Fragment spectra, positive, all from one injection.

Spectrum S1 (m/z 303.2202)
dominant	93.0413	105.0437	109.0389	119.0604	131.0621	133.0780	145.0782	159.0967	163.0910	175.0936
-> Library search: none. Formula: undetermined. Retention 9.3 min.

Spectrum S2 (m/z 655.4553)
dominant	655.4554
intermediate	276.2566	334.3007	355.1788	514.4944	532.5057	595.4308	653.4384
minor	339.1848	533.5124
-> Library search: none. Formula: undetermined. Retention 9.4 min.

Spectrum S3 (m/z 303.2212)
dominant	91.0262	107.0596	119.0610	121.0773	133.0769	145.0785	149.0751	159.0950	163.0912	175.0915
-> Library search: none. Formula: undetermined. Retention 9.4 min.

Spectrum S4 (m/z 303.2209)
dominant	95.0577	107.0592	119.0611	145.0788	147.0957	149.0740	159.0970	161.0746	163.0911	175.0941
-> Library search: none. Formula: undetermined. Retention 9.5 min.

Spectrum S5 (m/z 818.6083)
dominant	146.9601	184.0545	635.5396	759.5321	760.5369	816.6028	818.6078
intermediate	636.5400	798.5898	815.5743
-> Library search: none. Formula: undetermined. Neutral losses: C3H9N to 759.5321. Retention 9.6 min.

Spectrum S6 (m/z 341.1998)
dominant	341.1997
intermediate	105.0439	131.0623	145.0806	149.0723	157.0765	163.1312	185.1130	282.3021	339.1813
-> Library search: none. Formula: undetermined. Retention 9.6 min.

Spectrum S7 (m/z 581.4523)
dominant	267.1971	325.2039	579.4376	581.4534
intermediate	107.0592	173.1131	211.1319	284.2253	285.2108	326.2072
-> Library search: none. Formula: undetermined. Retention 9.9 min.

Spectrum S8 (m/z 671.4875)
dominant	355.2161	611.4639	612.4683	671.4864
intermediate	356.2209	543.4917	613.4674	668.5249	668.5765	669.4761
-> Tentatively Uvaricin, CCCCCCCCCCC(OC(C)=O)C1CCC(C2CCC(C(O)CCCCCCCCCCCCC3=CC(C)OC3=O)O2)O1 or a related isomer (C39H68O7, [M+Na]+). Retention 10.0 min.

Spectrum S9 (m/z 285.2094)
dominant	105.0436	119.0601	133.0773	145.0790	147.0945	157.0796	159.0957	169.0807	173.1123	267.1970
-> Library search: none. Formula: undetermined. Retention 10.1 min.

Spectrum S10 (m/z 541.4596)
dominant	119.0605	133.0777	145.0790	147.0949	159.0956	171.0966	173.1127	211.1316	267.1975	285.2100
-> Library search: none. Formula: undetermined. Small ions: 119.0605 C7H7N2+. Retention 10.1 min.

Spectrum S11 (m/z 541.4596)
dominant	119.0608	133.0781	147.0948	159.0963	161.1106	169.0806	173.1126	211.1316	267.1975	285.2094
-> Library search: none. Formula: undetermined. Small ions: 119.0608 C7H7N2+. Retention 10.1 min.

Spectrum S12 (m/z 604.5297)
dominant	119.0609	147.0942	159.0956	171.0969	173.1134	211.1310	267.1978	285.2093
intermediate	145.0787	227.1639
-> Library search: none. Formula: undetermined. Small ions: 119.0609 C7H7N2+. Retention 10.1 min.

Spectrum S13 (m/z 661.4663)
dominant	661.4659 [C37H66NaO8+ precursor]
intermediate	225.0606 [C7H13O8+]	549.3384 [C29H50NaO8+]	601.4449 [C35H62NaO6+ loss of C2H4O2]	658.4995	659.4961
minor	226.0636	437.2101	489.3145	550.3403
-> Ion formula probably C37H66NaO8+. Confidence 0.59. Retention 10.2 min.

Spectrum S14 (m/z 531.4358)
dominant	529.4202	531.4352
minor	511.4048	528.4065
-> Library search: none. Ranked ion formulas (unconfirmed): C33H59N2OS+ 0.19. Retention 10.2 min.

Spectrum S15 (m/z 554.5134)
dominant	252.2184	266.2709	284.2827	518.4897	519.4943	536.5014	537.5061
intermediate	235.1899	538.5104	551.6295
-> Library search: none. Formula: undetermined. Neutral losses: H2O to 536.5014. Retention 10.2 min.

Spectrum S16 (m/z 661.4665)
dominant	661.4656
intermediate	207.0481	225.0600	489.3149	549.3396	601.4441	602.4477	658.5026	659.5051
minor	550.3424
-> Ion formula probably C37H66NaO8+. Retention 10.2 min.

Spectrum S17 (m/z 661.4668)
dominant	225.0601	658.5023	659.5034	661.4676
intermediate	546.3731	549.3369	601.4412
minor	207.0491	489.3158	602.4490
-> Ion formula probably C37H66NaO8+. Retention 10.2 min.

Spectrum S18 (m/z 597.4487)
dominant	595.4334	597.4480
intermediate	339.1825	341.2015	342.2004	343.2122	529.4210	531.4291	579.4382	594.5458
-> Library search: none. Ranked ion formulas (unconfirmed): C33H61N2O7+ 0.81. The first would be C33H60N2O7 as [M+H]+. Under C33H61N2O7+: fragment formulas: 579.4382 C33H59N2O6+, 529.4210 C29H57N2O6+, 343.2122 C18H31O6+. Neutral losses: H2O to 579.4382. Retention 10.3 min.

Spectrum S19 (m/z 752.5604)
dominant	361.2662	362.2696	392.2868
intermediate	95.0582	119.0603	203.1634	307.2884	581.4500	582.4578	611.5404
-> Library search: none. Formula: undetermined. Neutral losses: C2H8NO4P to 611.5404. Small ions: 119.0603 C7H7N2+. Retention 10.4 min.

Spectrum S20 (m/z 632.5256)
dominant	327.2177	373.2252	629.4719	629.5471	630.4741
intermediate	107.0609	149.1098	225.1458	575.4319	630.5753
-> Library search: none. Formula: undetermined. Small ions: 107.0609 C6H7N2+. Retention 10.4 min.

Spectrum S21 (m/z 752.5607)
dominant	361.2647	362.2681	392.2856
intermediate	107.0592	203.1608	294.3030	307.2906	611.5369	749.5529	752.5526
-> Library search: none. Formula: undetermined. Retention 10.4 min.

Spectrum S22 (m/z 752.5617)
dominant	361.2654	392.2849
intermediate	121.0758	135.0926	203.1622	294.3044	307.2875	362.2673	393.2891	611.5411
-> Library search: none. Formula: undetermined. Neutral losses: C2H8NO4P to 611.5411. Retention 10.4 min.

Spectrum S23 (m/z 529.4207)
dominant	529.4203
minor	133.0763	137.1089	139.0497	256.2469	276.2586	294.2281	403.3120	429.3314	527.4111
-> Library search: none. Formula: undetermined. Small ions: 139.0497 C6H7N2O2+. Retention 10.4 min.

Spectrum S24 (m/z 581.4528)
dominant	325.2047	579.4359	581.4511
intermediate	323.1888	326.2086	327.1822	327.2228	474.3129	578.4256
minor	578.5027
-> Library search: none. Formula: undetermined. Retention 10.4 min.

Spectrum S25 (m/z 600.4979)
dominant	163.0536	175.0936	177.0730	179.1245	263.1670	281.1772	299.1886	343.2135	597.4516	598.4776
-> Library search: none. Formula: undetermined. Retention 10.5 min.

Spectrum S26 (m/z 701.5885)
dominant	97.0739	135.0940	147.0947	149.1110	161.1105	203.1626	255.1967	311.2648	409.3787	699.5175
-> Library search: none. Formula: undetermined. Retention 10.6 min.

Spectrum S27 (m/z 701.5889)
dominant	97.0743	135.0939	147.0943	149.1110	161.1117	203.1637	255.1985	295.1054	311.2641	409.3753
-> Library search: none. Formula: undetermined. Retention 10.6 min.

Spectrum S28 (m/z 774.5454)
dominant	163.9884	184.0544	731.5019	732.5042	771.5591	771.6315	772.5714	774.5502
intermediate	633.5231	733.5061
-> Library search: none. Formula: undetermined. Neutral losses: C2H8NO4P to 633.5231. Retention 10.6 min.

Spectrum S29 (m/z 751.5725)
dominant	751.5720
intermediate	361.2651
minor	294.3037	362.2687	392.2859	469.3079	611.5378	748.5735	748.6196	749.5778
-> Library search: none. Formula: undetermined. Retention 10.6 min.

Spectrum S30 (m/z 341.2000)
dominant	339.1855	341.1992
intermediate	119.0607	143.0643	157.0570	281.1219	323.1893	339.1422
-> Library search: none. Ranked ion formulas (unconfirmed): C16H29N4O2S+ 0.33. Neutral losses: H2O to 323.1893. Small ions: 119.0607 C7H7N2+. Retention 10.8 min.

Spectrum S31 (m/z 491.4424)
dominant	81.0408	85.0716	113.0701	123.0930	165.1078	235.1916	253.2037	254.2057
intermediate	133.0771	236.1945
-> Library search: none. Formula: undetermined. Retention 10.8 min.

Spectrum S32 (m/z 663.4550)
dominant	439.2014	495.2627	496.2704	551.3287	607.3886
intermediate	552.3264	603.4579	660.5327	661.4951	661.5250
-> Ion formula C42H64O4P+; adduct and structure open. A better scan would help confirm this. Retention 11.0 min.

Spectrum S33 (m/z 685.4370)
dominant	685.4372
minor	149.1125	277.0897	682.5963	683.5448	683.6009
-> Ion formula C42H63NaO4P+; adduct and structure open. This ion alone may not settle the call. Retention 11.1 min.

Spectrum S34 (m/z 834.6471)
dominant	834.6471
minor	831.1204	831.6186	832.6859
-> Ion formula probably C47H89NNaO9+. This ion alone may not settle the call. Retention 11.2 min.

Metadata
Sample origin: Sarcophyton glaucum
Instrument: maXis
Method: C18 reverse phase, ESI positive, maXis
Material: soft coral, dried
Extract: dichloromethane-methanol (1:1)
Setting: marine, 5-30 m depth
Data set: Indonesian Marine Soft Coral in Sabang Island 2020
